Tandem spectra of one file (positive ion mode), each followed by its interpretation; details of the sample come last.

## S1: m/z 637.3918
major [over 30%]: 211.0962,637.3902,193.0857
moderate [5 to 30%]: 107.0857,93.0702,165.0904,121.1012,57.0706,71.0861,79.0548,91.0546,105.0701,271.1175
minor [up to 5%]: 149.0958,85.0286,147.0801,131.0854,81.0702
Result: By mass alone: 121.1012 C9H13+, 107.0857 C8H11+, 105.0701 C8H9+, 93.0702 C7H9+, 91.0546 C7H7+, 79.0548 C6H7+, 71.0861 C5H11+, 57.0706 C4H9+. Candidate ion formulas, none certain: C35H57O10+ (100% of fragment height). Retention 8.9 min.

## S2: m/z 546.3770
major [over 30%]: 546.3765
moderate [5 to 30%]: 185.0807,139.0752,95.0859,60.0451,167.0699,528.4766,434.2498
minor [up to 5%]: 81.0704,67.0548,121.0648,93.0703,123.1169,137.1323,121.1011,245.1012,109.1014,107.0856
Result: Best ion formula, uncertain: C30H53NNaO6+. Another ion of the same compound would help confirm this. Estimated probability 0.72. Retention 8.9 min.
Peak formulas, by exact mass: 546.3765 = C30H53NNaO6+ (precursor); 434.2498 = C22H37NNaO6+; 185.0807 = C9H13O4+; 167.0699 = C9H11O3+; 139.0752 = C8H11O2+; 137.1323 = C10H17+; 123.1169 = C9H15+; 121.1011 = C9H13+; 121.0648 = C8H9O+; 109.1014 = C8H13+; 107.0856 = C8H11+; 95.0859 = C7H11+; 93.0703 = C7H9+; 81.0704 = C6H9+; 67.0548 = C5H7+; 60.0451 = C2H6NO+

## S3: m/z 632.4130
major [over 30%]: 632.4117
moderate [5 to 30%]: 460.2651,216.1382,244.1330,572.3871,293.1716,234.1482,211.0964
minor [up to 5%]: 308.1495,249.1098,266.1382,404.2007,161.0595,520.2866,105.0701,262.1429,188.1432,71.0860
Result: Best ion formula, uncertain: C34H59NNaO8+. Another ion of the same compound would help confirm this. Estimated probability 0.52. Retention 8.8 min.
Peak formulas, by exact mass: 632.4117 = C34H59NNaO8+ (precursor); 520.2866 = C26H43NNaO8+; 308.1495 = C16H22NO5+; 293.1716 = C15H26NaO4+; 266.1382 = C14H20NO4+; 249.1098 = C12H18NaO4+; 244.1330 = C15H18NO2+; 234.1482 = C14H20NO2+; 216.1382 = C14H18NO+; 211.0964 = C11H15O4+; 188.1432 = C13H18N+; 161.0595 = C10H9O2+; 105.0701 = C8H9+; 71.0860 = C5H11+

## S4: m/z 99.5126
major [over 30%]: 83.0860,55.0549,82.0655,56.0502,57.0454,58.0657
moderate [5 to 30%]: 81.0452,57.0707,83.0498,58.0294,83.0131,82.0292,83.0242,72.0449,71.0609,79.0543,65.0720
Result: Not annotated. Retention 8.9 min.

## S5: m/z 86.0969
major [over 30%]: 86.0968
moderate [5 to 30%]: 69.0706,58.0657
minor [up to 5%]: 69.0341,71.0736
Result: Ion C5H12N+, likely [M+H]+ of C5H11N; structure open. Estimated probability 0.89. Retention 8.9 min.
Candidates for C5H11N [M+H]+, with the chance of each: Piperidine, C1CCNCC1 (0.40); 3-methylbutan-1-imine, CC(C)CC=N (0.10); 2-methylbutan-1-imine, CCC(C)C=N (0.04); other (0.46)
Peak formulas, by exact mass: 86.0968 = C5H12N+ (precursor); 69.0706 = C5H9+; 58.0657 = C3H8N+

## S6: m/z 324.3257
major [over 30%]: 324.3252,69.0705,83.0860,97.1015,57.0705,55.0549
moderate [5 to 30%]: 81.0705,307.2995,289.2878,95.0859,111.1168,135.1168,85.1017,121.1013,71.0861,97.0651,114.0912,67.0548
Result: Probably FA 21:1 amide, C21H41NO, as [M+H]+. Estimated probability 0.75. Retention 8.9 min.
Peak formulas, by exact mass: 324.3252 = C21H42NO+ (precursor); 307.2995 = C21H39O+; 135.1168 = C10H15+; 121.1013 = C9H13+; 114.0912 = C6H12NO+; 111.1168 = C8H15+; 97.1015 = C7H13+; 97.0651 = C6H9O+; 95.0859 = C7H11+; 85.1017 = C6H13+; 83.0860 = C6H11+; 81.0705 = C6H9+; 71.0861 = C5H11+; 69.0705 = C5H9+; 67.0548 = C5H7+; 57.0705 = C4H9+; 55.0549 = C4H7+

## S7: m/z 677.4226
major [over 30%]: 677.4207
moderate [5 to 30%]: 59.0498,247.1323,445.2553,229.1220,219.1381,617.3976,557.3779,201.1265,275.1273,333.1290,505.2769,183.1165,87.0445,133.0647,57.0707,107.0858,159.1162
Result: By mass alone: 107.0858 C8H11+, 87.0445 C4H7O2+, 59.0498 C3H7O+, 57.0707 C4H9+. Retention 8.9 min.

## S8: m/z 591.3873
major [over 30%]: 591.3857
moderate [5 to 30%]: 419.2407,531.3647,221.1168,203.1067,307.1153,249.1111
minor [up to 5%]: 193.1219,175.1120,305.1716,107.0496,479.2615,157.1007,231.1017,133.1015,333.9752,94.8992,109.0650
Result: Ion C32H56NaO8+, likely [M+Na]+ of C32H56O8; structure open. Estimated probability 0.83. Retention 8.9 min.
Peak formulas, by exact mass: 591.3857 = C32H56NaO8+ (precursor); 531.3647 = C30H52NaO6+; 479.2615 = C24H40NaO8+; 419.2407 = C22H36NaO6+; 307.1153 = C14H20NaO6+; 305.1716 = C16H26NaO4+; 249.1111 = C12H18NaO4+; 231.1017 = C14H15O3+; 221.1168 = C13H17O3+; 203.1067 = C13H15O2+; 193.1219 = C12H17O2+; 175.1120 = C12H15O+; 157.1007 = C12H13+; 133.1015 = C10H13+; 109.0650 = C7H9O+; 107.0496 = C7H7O+

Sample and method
Instrument: Q Exactive Plus
Study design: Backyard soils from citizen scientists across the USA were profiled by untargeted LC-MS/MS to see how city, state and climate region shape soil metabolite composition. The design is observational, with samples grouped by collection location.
Sample: material: backyard soil; extract: methanol/dichloromethane/ethyl acetate/acetonitrile 1:1:1:1; state: CA; method: C18 reverse phase, positive mode, Q Exactive Plus; setting: city: Citrus Heights
Project: Universtiy of Oklahoma USA soils 2019
Accession: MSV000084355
